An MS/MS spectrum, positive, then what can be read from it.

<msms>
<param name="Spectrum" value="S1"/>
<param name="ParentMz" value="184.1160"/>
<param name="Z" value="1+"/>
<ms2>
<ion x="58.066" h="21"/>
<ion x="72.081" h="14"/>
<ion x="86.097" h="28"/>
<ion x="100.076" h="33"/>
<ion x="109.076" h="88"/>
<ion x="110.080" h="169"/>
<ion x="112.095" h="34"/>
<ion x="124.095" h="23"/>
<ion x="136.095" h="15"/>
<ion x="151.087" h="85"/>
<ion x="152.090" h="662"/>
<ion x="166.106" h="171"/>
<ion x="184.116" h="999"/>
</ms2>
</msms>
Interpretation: Ion formula C9H15N2O2+; adduct and structure open. The selected precursor is its M+1 isotope peak. Retention time: 4.6 min.

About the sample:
Source: Caenorhabditis elegans
Mass spectrometer: Q Exactive HF
Method: MS2 acquisition: top5
Genotype: wild type (N2)
Material: spent medium (exo-metabolome)
Project: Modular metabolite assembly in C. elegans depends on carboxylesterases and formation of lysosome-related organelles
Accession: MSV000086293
